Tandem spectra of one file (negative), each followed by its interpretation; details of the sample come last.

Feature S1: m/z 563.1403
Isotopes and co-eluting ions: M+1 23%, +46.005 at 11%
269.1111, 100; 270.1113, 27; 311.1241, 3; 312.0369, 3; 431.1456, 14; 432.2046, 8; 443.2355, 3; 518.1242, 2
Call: Composition C26H27O14-; not identified further. A better scan would help confirm this. Much of the strong signal is not assigned to this ion. RT 62.7 min. Energy setting: 35.

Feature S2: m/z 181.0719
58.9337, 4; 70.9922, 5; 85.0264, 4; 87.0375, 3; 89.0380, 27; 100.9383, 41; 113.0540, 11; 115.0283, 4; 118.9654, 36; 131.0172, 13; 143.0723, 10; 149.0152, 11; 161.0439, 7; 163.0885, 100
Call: Best ion formula, uncertain: C6H13O6-. Much of the strong signal is not assigned to this ion. The spectrum may be mixed. RT 62.8 min. Energy setting: 35.

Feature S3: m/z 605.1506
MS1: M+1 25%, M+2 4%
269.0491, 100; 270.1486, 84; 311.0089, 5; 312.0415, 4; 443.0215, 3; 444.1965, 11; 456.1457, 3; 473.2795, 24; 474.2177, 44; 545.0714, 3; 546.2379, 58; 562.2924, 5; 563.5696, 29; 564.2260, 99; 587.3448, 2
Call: Best ion formula, uncertain: C28H29O15-. A better scan would help confirm this. Much of the strong signal is not assigned to this ion. RT 62.8 min. Energy setting: 35.

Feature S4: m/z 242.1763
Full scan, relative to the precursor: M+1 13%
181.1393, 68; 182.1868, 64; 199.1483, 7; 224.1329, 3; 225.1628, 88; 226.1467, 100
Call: Composition C13H24NO3-; not identified further. A better scan would help confirm this. Much of the strong signal is not assigned to this ion. RT 62.8 min. Energy setting: 35.

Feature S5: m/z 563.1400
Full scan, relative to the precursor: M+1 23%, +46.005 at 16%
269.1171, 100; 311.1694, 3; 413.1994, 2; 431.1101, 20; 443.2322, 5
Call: Composition C26H27O14-; not identified further. A better scan would help confirm this. RT 62.8 min. Energy setting: 35.

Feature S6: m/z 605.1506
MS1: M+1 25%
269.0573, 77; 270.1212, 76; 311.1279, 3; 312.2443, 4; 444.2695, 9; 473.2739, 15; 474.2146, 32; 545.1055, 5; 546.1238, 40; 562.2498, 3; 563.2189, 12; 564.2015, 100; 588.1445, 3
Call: Best ion formula, uncertain: C28H29O15-. A better scan would help confirm this. Much of the strong signal is not assigned to this ion. RT 62.8 min. Energy setting: 35.

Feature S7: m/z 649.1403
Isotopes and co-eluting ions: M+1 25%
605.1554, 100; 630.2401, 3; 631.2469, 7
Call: Ranked ion formulas (unconfirmed): C22H34O20P- (score 0.17, explains 59%). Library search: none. RT 63.1 min. Energy setting: 35.

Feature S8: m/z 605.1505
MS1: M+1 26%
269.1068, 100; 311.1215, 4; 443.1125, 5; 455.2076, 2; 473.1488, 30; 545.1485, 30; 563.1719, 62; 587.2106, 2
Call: Best ion formula, uncertain: C28H29O15-. A better scan would help confirm this. Much of the strong signal is not assigned to this ion. RT 63.1 min. Energy setting: 35.

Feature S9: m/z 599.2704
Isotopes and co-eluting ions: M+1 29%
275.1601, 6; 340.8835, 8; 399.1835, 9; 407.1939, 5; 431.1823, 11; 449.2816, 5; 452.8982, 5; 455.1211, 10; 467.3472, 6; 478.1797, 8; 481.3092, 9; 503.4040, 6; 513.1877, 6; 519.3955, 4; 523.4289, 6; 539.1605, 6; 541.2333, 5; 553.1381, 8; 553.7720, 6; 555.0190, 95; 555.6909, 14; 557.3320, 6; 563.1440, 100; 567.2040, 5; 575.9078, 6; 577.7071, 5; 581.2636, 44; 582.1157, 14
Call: Best ion formula, uncertain: C29H43O13-. Much of the strong signal is not assigned to this ion. RT 63.2 min. Energy setting: 35.

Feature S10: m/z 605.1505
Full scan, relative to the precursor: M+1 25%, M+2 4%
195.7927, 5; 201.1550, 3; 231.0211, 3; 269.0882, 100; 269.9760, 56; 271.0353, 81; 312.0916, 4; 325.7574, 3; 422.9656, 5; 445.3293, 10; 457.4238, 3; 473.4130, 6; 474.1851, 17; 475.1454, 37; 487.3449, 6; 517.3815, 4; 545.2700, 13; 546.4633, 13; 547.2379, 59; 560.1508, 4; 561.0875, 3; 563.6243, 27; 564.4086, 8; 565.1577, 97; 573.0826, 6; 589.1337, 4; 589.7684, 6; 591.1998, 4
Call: Best ion formula, uncertain: C28H29O15-. Much of the strong signal is not assigned to this ion. RT 63.2 min. Energy setting: 35.

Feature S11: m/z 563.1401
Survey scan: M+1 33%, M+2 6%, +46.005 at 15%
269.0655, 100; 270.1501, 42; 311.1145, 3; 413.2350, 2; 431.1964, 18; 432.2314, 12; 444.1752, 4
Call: Composition C26H27O14-; not identified further. A better scan would help confirm this. RT 63.2 min. Energy setting: 35.

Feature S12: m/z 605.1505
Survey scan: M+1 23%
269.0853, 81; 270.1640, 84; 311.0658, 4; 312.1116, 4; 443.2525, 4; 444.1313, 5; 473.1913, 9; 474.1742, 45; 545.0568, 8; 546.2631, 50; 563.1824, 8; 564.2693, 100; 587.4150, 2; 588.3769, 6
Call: Best ion formula, uncertain: C28H29O15-. Much of the strong signal is not assigned to this ion. RT 63.4 min. Energy setting: 35.

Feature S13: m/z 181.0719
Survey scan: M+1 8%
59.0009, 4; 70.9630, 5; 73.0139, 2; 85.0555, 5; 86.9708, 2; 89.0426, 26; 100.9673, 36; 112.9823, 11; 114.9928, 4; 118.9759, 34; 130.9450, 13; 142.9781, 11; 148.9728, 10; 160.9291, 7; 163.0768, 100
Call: Best ion formula, uncertain: C6H13O6-. A better scan would help confirm this. Much of the strong signal is not assigned to this ion. RT 63.4 min. Energy setting: 35.

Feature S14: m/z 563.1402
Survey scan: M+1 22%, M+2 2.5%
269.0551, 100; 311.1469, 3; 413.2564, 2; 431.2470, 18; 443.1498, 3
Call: Composition C26H27O14-; not identified further. A better scan would help confirm this. Much of the strong signal is not assigned to this ion. RT 63.4 min. Energy setting: 35.

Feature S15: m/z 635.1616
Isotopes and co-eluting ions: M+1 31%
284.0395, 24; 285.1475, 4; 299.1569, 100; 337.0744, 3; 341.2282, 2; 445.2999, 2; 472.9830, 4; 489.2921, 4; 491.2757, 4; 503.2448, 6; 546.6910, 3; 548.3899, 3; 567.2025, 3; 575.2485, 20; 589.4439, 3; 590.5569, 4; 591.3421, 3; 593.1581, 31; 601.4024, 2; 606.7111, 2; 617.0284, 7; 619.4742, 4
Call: Best ion formula, uncertain: C29H31O16-. Much of the strong signal is not assigned to this ion. RT 63.6 min. Energy setting: 35.

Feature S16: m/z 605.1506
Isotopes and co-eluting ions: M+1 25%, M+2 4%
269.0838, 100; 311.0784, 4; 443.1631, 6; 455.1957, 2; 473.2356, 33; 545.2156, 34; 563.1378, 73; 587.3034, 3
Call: Best ion formula, uncertain: C28H29O15-. RT 63.6 min. Energy setting: 35.

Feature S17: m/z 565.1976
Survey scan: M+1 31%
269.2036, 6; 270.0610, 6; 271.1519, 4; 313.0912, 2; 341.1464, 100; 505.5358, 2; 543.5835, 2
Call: Ranked ion formulas (unconfirmed): C31H31F2N2O4S- (score 0.58, explains 79%). If right, neutral C31H32F2N2O4S, [M-H]-. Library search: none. RT 63.8 min. Energy setting: 35.

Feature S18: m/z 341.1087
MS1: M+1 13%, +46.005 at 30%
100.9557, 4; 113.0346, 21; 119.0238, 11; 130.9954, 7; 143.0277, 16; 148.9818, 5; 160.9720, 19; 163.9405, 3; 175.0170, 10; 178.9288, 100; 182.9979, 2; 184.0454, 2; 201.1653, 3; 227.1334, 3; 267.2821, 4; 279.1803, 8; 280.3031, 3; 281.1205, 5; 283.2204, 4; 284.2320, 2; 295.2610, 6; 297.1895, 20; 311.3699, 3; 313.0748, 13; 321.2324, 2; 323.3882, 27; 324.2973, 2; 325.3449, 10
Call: Best ion formula, uncertain: C12H21O11-. Much of the strong signal is not assigned to this ion. RT 63.8 min. Energy setting: 35.

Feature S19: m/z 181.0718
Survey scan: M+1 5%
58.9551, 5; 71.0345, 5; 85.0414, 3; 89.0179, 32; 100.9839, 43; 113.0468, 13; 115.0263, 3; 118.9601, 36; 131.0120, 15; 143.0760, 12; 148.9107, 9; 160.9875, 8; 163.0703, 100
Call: Best ion formula, uncertain: C6H13O6-. Much of the strong signal is not assigned to this ion. RT 63.9 min. Energy setting: 35.

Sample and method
Listed for the study as a whole: Petroselinum crispum, blank sample
MS platform: LTQ-FT (Thermo Fisher Scientific)
This injection: cultivar: Paramount; organism: Petroselinum crispum; treatment: greenhouse grown, 15N labeled
Title: LC-MS analysis of parsley
Accession: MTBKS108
